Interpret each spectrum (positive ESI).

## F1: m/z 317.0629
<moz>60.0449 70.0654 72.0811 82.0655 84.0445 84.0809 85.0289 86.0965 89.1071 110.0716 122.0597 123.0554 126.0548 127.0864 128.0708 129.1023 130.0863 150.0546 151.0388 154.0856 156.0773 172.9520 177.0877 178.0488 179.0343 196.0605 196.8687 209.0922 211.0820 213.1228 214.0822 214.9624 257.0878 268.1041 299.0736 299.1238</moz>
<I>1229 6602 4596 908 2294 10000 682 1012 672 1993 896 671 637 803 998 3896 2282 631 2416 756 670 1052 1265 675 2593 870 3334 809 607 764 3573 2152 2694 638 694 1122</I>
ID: Low-mass fragments fit 130.0863 C6H12NO2+, 129.1023 C6H13N2O+, 128.0708 C6H10NO2+, 123.0554 C6H7N2O+, 89.1071 C4H13N2+, 86.0965 C5H12N+, 85.0289 C4H5O2+, 84.0809 C5H10N+, 84.0445 C4H6NO+, 82.0655 C5H8N+, 72.0811 C4H10N+, 70.0654 C4H8N+, 60.0449 C2H6NO+. Formula: undetermined. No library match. Retention 0.3 min.

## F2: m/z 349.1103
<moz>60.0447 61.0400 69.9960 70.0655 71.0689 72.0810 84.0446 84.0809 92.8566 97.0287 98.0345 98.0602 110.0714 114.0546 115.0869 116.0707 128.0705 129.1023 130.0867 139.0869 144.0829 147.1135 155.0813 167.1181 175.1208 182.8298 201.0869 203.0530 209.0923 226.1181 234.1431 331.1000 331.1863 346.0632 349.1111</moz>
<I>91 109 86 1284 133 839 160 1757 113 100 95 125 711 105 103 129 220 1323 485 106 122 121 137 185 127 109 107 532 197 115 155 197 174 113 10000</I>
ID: Precursor loses H2O to 331.1000, C6H10O4 to 203.0530. Low-mass fragments fit 167.1181 C9H15N2O+, 139.0869 C7H11N2O+, 130.0867 C6H12NO2+, 129.1023 C6H13N2O+, 128.0705 C6H10NO2+, 116.0707 C5H10NO2+, 115.0869 C5H11N2O+, 114.0546 C5H8NO2+, 98.0602 C5H8NO+, 98.0345 C3H4N3O+, 97.0287 C5H5O2+, 84.0809 C5H10N+, 84.0446 C4H6NO+, 72.0810 C4H10N+, 70.0655 C4H8N+, 60.0447 C2H6NO+. Candidate ion formulas, none certain: C10H17N6O8+ 0.21. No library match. Retention 0.3 min.

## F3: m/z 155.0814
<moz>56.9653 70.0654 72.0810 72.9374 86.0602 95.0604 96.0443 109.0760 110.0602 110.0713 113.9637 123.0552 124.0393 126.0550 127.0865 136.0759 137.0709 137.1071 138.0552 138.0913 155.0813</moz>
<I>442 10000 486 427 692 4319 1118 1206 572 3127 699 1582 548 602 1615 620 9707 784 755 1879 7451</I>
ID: The ion is C7H11N2O2+. This scan alone may not settle the call. Retention 0.3 min.
Annotated peaks: 70.0654: C4H8N+ loss of C3H3NO2 | 72.0810: C4H10N+ loss of C3HNO2 | 86.0602: C4H8NO+ loss of C3H3NO | 95.0604: C5H7N2+ loss of C2H4O2 | 96.0443: C5H6NO+ loss of C2H5NO | 109.0760: C6H9N2+ loss of CH2O2 | 110.0602: C6H8NO+ loss of CH3NO | 123.0552: C6H7N2O+ loss of CH4O | 124.0393: C6H6NO2+ loss of CH5N | 126.0550: C6H8NO2+ loss of CH3N | 127.0865: C6H11N2O+ loss of CO | 137.0709: C7H9N2O+ loss of H2O | 138.0552: C7H8NO2+ loss of NH3 | 155.0813: C7H11N2O2+ (precursor)

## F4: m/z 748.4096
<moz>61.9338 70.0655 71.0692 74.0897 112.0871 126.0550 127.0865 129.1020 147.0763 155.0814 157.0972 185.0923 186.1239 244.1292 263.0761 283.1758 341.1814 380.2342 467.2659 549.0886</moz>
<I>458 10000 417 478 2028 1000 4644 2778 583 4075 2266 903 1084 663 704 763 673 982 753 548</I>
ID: Ion C33H54N11O9+, likely [M+H]+ of C33H53N11O9; structure open. Likely class: Polypeptides. Retention 0.6 min.
Candidates for C33H53N11O9 [M+H]+, with the chance of each: NCC(=O)N1CCCC1C(=O)N1CCCC1C(=O)NC(CCCN=C(N)N)C(=O)N1CCCC1C(=O)N1CCCC1C(=O)NC(CCC(N)=O)C(=O)O (in silico) 0.17 | none of these 0.83
Annotated peaks: 70.0655: C4H8N+ | 112.0871: C5H10N3+ | 126.0550: C6H8NO2+ | 127.0865: C6H11N2O+ | 129.1020: C6H13N2O+ | 147.0763: C5H11N2O3+ | 155.0814: C7H11N2O2+ | 157.0972: C7H13N2O2+ | 185.0923: C8H13N2O3+ | 186.1239: C8H16N3O2+ | 244.1292: C10H18N3O4+ | 380.2342: C23H30N3O2+ | 467.2659: C26H35N4O4+

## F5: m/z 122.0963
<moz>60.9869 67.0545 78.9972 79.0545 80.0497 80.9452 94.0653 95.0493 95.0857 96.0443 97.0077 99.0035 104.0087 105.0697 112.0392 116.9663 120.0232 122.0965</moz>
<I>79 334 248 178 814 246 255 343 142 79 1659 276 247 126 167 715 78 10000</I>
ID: The ion is C8H12N+. Retention 0.7 min.

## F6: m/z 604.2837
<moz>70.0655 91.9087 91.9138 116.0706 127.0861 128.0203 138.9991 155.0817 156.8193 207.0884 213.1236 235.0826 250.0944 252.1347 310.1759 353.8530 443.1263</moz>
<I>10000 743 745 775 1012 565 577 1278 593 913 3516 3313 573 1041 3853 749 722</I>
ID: Low-mass fragments fit 155.0817 C7H11N2O2+, 116.0706 C5H10NO2+, 70.0655 C4H8N+. Formula: undetermined. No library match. Retention 0.7 min.

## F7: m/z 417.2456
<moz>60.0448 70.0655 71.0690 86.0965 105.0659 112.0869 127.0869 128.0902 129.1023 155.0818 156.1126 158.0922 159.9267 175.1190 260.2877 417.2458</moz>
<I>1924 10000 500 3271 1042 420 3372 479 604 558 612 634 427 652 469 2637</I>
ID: Ion C17H33N6O6+, likely [M+H]+ of C17H32N6O6; structure open. This scan alone may not settle the call. Retention 0.8 min.
Annotated peaks: 60.0448: C2H6NO+ | 70.0655: C4H8N+ | 86.0965: C5H12N+ | 105.0659: C3H9N2O2+ | 112.0869: C5H10N3+ | 127.0869: C6H11N2O+ | 129.1023: C6H13N2O+ | 155.0818: C7H11N2O2+ | 156.1126: C7H14N3O+ | 158.0922: C6H12N3O2+ | 175.1190: C6H15N4O2+ | 417.2458: C17H33N6O6+ (precursor)

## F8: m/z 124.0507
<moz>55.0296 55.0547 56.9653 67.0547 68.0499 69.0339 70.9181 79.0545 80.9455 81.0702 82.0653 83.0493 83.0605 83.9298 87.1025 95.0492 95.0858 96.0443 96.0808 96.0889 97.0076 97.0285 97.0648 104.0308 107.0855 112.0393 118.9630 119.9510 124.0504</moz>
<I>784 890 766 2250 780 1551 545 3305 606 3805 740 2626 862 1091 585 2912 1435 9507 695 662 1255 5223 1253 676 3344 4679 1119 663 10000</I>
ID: Best ion formula, uncertain: C5H6N3O+. Retention 0.9 min.

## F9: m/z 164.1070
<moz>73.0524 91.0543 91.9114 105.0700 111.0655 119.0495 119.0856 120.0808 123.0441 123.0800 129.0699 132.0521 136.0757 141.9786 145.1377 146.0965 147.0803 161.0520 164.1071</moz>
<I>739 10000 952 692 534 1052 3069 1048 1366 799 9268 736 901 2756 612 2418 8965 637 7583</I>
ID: Tentatively 3-amino-4-phenylbutan-2-one, CC(=O)C(N)Cc1ccccc1 (C10H13NO, [M+H]+). Retention 1.0 min.
Candidates for C10H13NO [M+H]+, with the chance of each: 3-amino-4-phenylbutan-2-one, CC(=O)C(N)Cc1ccccc1 0.67 | none of these 0.33
Annotated peaks: 91.0543: C7H7+ loss of C3H7NO | 105.0700: C8H9+ loss of C2H5NO | 119.0495: C8H7O+ loss of C2H7N | 119.0856: C9H11+ loss of CH3NO | 120.0808: C8H10N+ loss of C2H4O | 123.0800: C8H11O+ loss of C2H3N | 129.0699: C10H9+ loss of H2O + NH3 | 136.0757: C8H10NO+ loss of C2H4 | 146.0965: C10H12N+ loss of H2O | 147.0803: C10H11O+ loss of NH3 | 164.1071: C10H14NO+ (precursor)

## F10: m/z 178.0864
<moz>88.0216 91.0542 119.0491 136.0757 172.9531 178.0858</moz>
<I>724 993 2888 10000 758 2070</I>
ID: Ion C10H12NO2+, likely [M+H]+ of C10H11NO2; structure open. Retention 1.1 min.
Annotated peaks: 91.0542: C7H7+ loss of C3H5NO2 | 119.0491: C8H7O+ loss of C2H5NO | 136.0757: C8H10NO+ loss of C2H2O | 178.0858: C10H12NO2+ (precursor)

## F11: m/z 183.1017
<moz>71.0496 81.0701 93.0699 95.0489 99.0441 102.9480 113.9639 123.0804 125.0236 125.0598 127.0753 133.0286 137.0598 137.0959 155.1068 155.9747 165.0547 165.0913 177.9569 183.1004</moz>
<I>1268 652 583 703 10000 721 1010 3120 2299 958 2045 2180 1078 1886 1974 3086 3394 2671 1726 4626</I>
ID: Ion C10H15O3+, likely [M+H]+ of C10H14O3; structure open. Retention 1.4 min.
Annotated peaks: 71.0496: C4H7O+ | 81.0701: C6H9+ | 93.0699: C7H9+ loss of C3H6O3 | 95.0489: C6H7O+ loss of C4H8O2 | 99.0441: C5H7O2+ loss of C5H8O | 123.0804: C8H11O+ loss of C2H4O2 | 125.0236: C6H5O3+ loss of C4H10 | 125.0598: C7H9O2+ loss of C3H6O | 127.0753: C7H11O2+ loss of C3H4O | 137.0598: C8H9O2+ loss of C2H6O | 137.0959: C9H13O+ loss of CH2O2 | 155.1068: C9H15O2+ loss of CO | 165.0913: C10H13O2+ loss of H2O | 183.1004: C10H15O3+ (precursor)

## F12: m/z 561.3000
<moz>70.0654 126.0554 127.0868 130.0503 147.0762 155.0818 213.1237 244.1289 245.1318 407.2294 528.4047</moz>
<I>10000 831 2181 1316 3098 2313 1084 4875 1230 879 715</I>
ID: Ion C27H41N6O7+, likely [M+H]+ of C27H40N6O7; structure open. This scan alone may not settle the call. Retention 1.4 min.
Candidates for C27H40N6O7 [M+H]+, with the chance of each: NCC(=O)N1CCCC1C(=O)N1CCCC1C(=O)N1CCCC1C(=O)N1CCCC1C(=O)N1CCCC1C(=O)O 0.30 | none of these 0.70
Annotated peaks: 70.0654: C4H8N+ | 126.0554: C6H8NO2+ | 127.0868: C6H11N2O+ | 130.0503: C5H8NO3+ | 147.0762: C5H11N2O3+ | 155.0818: C7H11N2O2+ | 213.1237: C10H17N2O3+ | 244.1289: C10H18N3O4+ | 407.2294: C20H31N4O5+

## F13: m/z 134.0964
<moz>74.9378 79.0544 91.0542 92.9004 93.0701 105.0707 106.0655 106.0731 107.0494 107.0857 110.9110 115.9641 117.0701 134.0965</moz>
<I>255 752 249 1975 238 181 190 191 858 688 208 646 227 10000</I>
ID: The ion is C9H12N+. Retention 1.4 min.

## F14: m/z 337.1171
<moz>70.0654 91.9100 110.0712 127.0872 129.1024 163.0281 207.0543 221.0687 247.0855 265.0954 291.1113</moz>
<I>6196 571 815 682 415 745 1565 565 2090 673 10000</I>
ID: Precursor loses CH2O2 to 291.1113. Low-mass fragments fit 127.0872 C6H11N2O+, 110.0712 C5H8N3+, 70.0654 C4H8N+. Candidate ion formulas, none certain: C11H21N4O6S+ 0.26. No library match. Retention 1.9 min.

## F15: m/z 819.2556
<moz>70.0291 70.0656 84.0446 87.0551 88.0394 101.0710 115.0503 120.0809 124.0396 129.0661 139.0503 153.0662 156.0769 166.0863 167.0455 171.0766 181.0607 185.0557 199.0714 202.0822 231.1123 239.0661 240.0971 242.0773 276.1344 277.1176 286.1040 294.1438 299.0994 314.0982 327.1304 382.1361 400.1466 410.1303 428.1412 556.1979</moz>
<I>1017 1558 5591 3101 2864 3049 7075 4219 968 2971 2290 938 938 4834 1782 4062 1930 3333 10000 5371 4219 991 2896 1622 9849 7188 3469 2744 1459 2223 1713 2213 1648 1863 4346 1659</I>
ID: Low-mass fragments fit 171.0766 C7H11N2O3+, 153.0662 C7H9N2O2+, 139.0503 C6H7N2O2+, 129.0661 C5H9N2O2+, 124.0396 C6H6NO2+, 120.0809 C8H10N+, 115.0503 C4H7N2O2+, 101.0710 C4H9N2O+, 88.0394 C3H6NO2+, 87.0551 C3H7N2O+, 84.0446 C4H6NO+, 70.0656 C4H8N+, 70.0291 C3H4NO+. Formula: undetermined. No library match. Retention 2.0 min.

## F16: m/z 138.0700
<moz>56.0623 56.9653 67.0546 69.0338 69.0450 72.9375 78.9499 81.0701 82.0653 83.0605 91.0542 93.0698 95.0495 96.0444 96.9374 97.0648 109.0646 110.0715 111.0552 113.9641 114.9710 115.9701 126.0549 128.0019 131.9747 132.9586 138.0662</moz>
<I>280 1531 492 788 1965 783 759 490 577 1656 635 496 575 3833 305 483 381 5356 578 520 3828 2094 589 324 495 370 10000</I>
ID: Formula: undetermined. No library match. Retention 2.0 min.

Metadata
Organism or sample type: Homo sapiens
MS platform: Q Exactive
Extract: 80% methanol
Time: 12:00 h
Material: saliva
Data set: SEED - Saliva Dataset
Keywords: saliva, human, SEED
